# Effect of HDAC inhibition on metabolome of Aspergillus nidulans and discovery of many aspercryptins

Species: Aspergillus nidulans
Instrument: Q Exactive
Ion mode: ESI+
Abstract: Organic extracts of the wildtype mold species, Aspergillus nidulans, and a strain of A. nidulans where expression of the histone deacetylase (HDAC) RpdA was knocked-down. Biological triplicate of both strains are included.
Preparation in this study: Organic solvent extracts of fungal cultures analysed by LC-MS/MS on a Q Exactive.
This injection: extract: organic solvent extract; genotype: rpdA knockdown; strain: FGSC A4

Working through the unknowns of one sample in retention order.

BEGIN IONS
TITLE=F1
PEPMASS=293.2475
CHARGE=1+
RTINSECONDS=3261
251.047 100
95.086 72 C7H11+
243.211 66 C18H27+ (loss of CH6O2)
81.071 62 C6H9+
261.221 47 C18H29O+ (loss of CH4O)
109.102 46 C8H13+
293.247 33 C19H33O2+ (precursor)
252.050 31
67.055 28 C5H7+
123.117 24 C9H15+
135.117 24 C10H15+
177.127 21 C12H17O+
121.101 21 C9H13+
163.112 20 C11H15O+
159.117 20 C12H15+
173.133 20
137.133 20 C10H17+
219.211 18 C16H27+ (loss of C3H6O2)
149.133 15 C11H17+
161.133 15 C12H17+
149.096 15 C10H13O+
151.148 15 C11H19+
END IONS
Composition C19H33O2+; not identified further.

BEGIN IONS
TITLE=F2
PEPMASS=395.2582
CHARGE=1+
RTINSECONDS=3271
395.258 100 C26H35O3+ (precursor)
139.039 66 C7H7O3+
271.133 55 C17H19O3+
259.133 49 C16H19O3+
205.086 33 C12H13O3+
195.123 23
135.117 23 C10H15+
201.164 22 C15H21+
219.102 18 C13H15O3+
273.148 16
121.101 13 C9H13+
269.226 13 C20H29+
89.060 13
109.102 13 C8H13+
251.047 12
179.070 12 C10H11O3+
153.055 11 C8H9O3+
257.226 10 C19H29+
133.101 10 C10H13+
81.071 10 C6H9+
339.195 9
133.086 9
END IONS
Ion formula probably C26H35O3+.

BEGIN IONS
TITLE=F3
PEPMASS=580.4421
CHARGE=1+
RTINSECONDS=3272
325.274 100
307.263 39 C20H35O2+
262.253 23 C18H32N+
89.060 17 C4H9O2+
133.086 16 C6H13O3+
281.248 15 C18H33O2+
245.226 12 C18H29+
263.237 11 C18H31O+
177.112 6 C8H17O4+
326.277 5
283.175 5 C12H27O7+
83.086 5 C6H11+
95.086 4 C7H11+
97.102 4 C7H13+
109.102 3
81.070 3
301.141 3
227.200 3
157.086 3
255.233 3
123.117 3
141.091 3
END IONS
Composition C30H62NO9+; not identified further.

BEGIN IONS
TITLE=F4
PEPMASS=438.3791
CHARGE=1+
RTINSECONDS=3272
239.149 100 C10H23O6+
133.086 79
89.060 64
177.112 16
151.097 10 C6H15O4+
195.123 7 C8H19O5+
74.097 5
107.071 3
240.152 3
71.086 3
85.102 2
END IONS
Ion C23H52NO6+, likely [M+NH4]+ of C23H48O6; structure open. Likely class: Organooxygen compounds.
Ranked candidates for C23H48O6 [M+NH4]+: 2-[2-[2-[2-(2-tridecoxyethoxy)ethoxy]ethoxy]ethoxy]ethanol, CCCCCCCCCCCCCOCCOCCOCCOCCOCCO: 0.20; CCCCCCCCCCCC(C)OCCOCCOCCOCCOCCO (in silico): 0.11; none of these: 0.69

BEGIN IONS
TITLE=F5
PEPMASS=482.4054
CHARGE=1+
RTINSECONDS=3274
133.086 100
89.060 98
283.175 83
177.112 38
195.123 9 C8H19O5+
239.149 7 C10H23O6+
107.071 3
359.234 3
151.097 3
69.045 3
223.064 3
221.138 2
87.045 2
END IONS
Ion C25H56NO7+, likely [M+NH4]+ of C25H52O7; structure open. Likely class: Organooxygen compounds.
Ranked candidates for C25H52O7 [M+NH4]+: CCCCCCCCCCCCCOCCOCCOCCOCCOCCOCCO: 0.27; CCCCCCCCCCCC(C)OCCOCCOCCOCCOCCOCCO (in silico): 0.08; none of these: 0.65

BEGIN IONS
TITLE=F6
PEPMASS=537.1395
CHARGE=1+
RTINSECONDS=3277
277.071 100 C14H13O6+
325.274 52
259.060 45 C14H11O5+
243.065 19 C14H11O4+
307.263 16
299.062 16 C9H15O11+
125.060 16 C7H9O2+
326.277 11
124.052 11 C7H8O2+•
261.076 9 C14H13O5+
133.086 9 C6H13O3+
123.044 8 C7H7O2+
89.060 8 C4H9O2+
281.248 8
290.074 8
255.232 7
231.065 7 C13H11O4+
247.144 7
260.063 7
151.039 7 C8H7O3+
245.226 6
289.070 6
END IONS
Ion C28H25O11+, likely [M+H]+ of C28H24O11; structure open. Likely class: Benzene and substituted derivatives.

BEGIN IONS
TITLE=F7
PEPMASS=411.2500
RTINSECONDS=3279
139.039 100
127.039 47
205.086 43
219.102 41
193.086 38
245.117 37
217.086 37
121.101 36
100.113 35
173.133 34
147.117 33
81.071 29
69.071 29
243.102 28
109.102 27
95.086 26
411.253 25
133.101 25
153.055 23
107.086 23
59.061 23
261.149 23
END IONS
Reads as metal adduct ion.

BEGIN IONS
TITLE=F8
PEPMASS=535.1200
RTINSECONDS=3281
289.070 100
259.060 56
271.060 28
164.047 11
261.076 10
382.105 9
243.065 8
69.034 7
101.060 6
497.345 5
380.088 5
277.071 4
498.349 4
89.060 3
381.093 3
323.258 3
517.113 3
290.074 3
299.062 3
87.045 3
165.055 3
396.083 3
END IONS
Small ions: 101.060 C5H9O2+, 69.034 C4H5O+. Tentative formulas, best first: C24H27N2O8S2+ (score 0.23, explains 90%).

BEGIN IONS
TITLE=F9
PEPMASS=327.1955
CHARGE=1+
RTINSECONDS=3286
327.195 100 C21H27O3+ (precursor)
98.985 45
295.169 40 C20H23O2+ (loss of CH4O)
267.174 35 C19H23O+ (loss of C2H4O2)
174.992 16
159.117 12 C12H15+
95.016 8
95.086 6 C7H11+
225.164 5 C17H21+
259.060 5
277.159 4 C20H21O+ (loss of CH6O2)
109.101 4 C8H13+
249.163 3
89.060 3
121.101 3 C9H13+
97.102 3 C7H13+
81.071 3 C6H9+
296.172 3
211.148 3 C16H19+
243.211 2 C18H27+ (loss of C3O3)
293.247 2
251.000 2
END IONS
Composition C21H27O3+; not identified further.

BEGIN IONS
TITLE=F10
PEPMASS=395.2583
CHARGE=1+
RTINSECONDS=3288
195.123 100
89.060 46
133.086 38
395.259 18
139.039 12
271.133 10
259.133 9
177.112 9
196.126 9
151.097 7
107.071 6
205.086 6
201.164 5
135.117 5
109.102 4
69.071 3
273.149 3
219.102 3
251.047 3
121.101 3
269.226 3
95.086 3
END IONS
Composition C26H35O3+; not identified further. This ion alone may not settle the call.

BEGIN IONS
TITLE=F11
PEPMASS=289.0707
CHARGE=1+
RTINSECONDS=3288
271.060 100
289.071 92 C15H13O6+ (precursor)
164.047 86 C9H8O3+•
69.034 47 C4H5O+
243.065 40 C14H11O4+ (loss of CH2O2)
261.076 37 C14H13O5+ (loss of CO)
135.044 26 C8H7O2+
167.034 18 C8H7O4+
215.070 15 C13H11O3+ (loss of C2H2O3)
233.081 14 C13H13O4+ (loss of C2O2)
97.029 11 C5H5O2+
165.055 11 C9H9O3+
137.060 10 C8H9O2+
107.071 9
139.039 9 C7H7O3+
123.044 8 C7H7O2+
171.138 8
89.060 8
71.086 8
155.034 8 C7H7O4+
147.044 7 C9H7O2+
57.071 7
END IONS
Ion C15H13O6+, likely [M+H]+ of C15H12O6; structure open.

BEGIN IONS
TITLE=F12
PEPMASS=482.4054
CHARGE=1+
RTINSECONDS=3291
133.086 100
89.060 91
283.175 80 C12H27O7+
177.112 36
195.123 8 C8H19O5+
239.149 8 C10H23O6+
359.235 6
284.178 4
69.046 4
85.102 3
87.045 3
107.071 3
71.086 3
167.070 3
151.097 2
223.064 2
72.045 2
59.061 2
101.060 2
221.139 2
END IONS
Ion C25H56NO7+, likely [M+NH4]+ of C25H52O7; structure open. Likely class: Organooxygen compounds.
Ranked candidates for C25H52O7 [M+NH4]+: CCCCCCCCCCCCCOCCOCCOCCOCCOCCOCCO: 0.27; CCCCCCCCCCCC(C)OCCOCCOCCOCCOCCOCCO (in silico): 0.08; none of these: 0.65

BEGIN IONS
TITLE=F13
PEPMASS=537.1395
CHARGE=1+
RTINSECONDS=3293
277.071 100 C14H13O6+
259.060 43 C14H11O5+
325.274 38
243.065 16 C14H11O4+
125.060 15 C7H9O2+
299.062 14 C9H15O11+
307.263 13
124.052 11 C7H8O2+•
261.076 11 C14H13O5+
326.277 9
123.044 9 C7H7O2+
281.247 9
133.086 9 C6H13O3+
290.074 7
231.065 7 C13H11O4+
255.232 7
89.060 7 C4H9O2+
247.144 6
260.063 6
151.039 6 C8H7O3+
289.071 6 C15H13O6+
300.062 5
END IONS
Ion C28H25O11+, likely [M+H]+ of C28H24O11; structure open. Likely class: Benzene and substituted derivatives.

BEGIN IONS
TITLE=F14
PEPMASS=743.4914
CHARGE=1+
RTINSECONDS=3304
114.128 100 C7H16N+
299.233 53
298.249 21
440.348 17 C22H44N6O3+•
601.519 16
243.134 15 C11H19N2O4+
602.522 11
202.217 10 C12H28NO+
316.259 10
682.475 10
256.165 9
86.097 9 C5H12N+
439.364 8 C24H47N4O3+
282.206 8
184.206 6 C12H26N+
215.139 6 C10H19N2O3+
646.453 5
212.201 5 C13H26NO+
225.123 4 C11H17N2O3+
259.129 3
428.239 3
681.491 3
END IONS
Ion formula probably C36H67N6O10+.

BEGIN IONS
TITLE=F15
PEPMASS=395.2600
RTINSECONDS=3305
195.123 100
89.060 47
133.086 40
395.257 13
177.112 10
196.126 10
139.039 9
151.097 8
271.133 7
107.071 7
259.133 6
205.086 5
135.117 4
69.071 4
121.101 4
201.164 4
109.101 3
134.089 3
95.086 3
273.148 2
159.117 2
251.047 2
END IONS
Small ions: 133.086 C6H13O3+, 107.071 C4H11O3+, 89.060 C4H9O2+. Commonly read as 133.086 (polyethylene glycol unit), 89.060 (polyethylene glycol unit), though other structures fit.

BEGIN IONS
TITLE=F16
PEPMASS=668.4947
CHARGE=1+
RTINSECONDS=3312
325.274 100
281.247 52 C18H33O2+
89.060 50 C4H9O2+
133.086 40 C6H13O3+
307.263 28 C20H35O2+
177.112 11 C8H17O4+
171.014 10 C3H7O8+
99.045 7 C5H7O2+
326.277 7
87.045 7 C4H7O2+
255.232 6
245.226 6 C18H29+
263.237 5 C18H31O+
59.050 5 C3H7O+
241.216 4 C15H29O2+
329.247 4
81.071 4
111.117 4
97.102 4
117.091 3
95.086 3
168.107 3
END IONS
Ion C34H70NO11+, likely [M+NH4]+ of C34H66O11; structure open.

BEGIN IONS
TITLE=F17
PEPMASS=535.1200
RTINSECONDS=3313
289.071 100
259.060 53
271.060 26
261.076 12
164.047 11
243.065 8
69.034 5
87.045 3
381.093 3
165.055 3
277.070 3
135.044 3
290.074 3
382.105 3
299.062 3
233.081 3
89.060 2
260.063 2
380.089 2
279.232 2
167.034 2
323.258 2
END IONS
Small ions: 69.034 C4H5O+. Tentative formulas, best first: C24H27N2O8S2+ (score 0.29, explains 97%).

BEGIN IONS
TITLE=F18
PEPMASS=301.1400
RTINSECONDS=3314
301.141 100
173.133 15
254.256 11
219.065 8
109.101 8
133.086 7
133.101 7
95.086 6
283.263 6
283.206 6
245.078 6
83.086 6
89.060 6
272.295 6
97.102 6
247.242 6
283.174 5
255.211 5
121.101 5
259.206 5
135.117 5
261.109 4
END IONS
Mass differences fit C4H8 to 245.078. Small ions: 173.133 C13H17+, 135.117 C10H15+, 133.101 C10H13+, 133.086 C6H13O3+, 121.101 C9H13+, 109.101 C8H13+, 97.102 C7H13+, 95.086 C7H11+, 89.060 C4H9O2+, 83.086 C6H11+. Commonly read as 133.086 (polyethylene glycol unit), 89.060 (polyethylene glycol unit), though other structures fit.

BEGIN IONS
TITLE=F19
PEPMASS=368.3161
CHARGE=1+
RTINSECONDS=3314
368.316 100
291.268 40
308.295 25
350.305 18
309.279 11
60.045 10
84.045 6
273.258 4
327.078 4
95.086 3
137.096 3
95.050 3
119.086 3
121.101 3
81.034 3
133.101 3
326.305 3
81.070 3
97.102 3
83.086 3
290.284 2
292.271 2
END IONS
Composition C22H42NO3+; not identified further.

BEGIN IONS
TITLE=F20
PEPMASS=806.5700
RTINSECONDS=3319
184.073 100 C5H15NO4P+
146.982 79
623.501 74 C34H72O7P+
89.060 40
331.263 38
133.086 29
86.097 27 C5H12N+
601.519 20
747.494 17
533.108 15
408.085 9
177.112 8
323.258 8 C20H35O3+
806.567 7 C46H81NO8P+ (precursor)
624.504 7
222.089 5 C8H17NO4P+
229.143 4 C12H21O4+
311.294 4
87.045 4
255.195 4
90.064 4
305.248 3
END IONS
Probably PC 38:6, C46H80NO8P, as [M+H]+.

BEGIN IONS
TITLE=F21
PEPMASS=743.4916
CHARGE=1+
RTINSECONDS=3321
114.128 100 C7H16N+
299.233 55
298.249 21
440.348 18 C22H44N6O3+•
243.134 16 C11H19N2O4+
316.259 12
86.097 10 C5H12N+
256.166 10 C12H22N3O3+
202.217 9 C12H28NO+
682.475 9 C35H64N5O8+ (loss of CH3NO2)
439.364 9 C24H47N4O3+
282.206 8
184.206 7 C12H26N+
215.139 7 C10H19N2O3+
646.453 5
212.201 5 C13H26NO+
428.239 4
225.123 4
681.492 4
259.129 3
601.519 3
300.237 3
END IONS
Ion formula probably C36H67N6O10+.

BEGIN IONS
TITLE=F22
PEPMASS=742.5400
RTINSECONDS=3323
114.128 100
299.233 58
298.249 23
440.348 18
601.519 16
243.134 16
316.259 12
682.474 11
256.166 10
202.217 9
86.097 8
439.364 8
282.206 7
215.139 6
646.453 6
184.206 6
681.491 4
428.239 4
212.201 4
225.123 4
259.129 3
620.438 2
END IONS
Small ions: 114.128 C7H16N+, 86.097 C5H12N+.
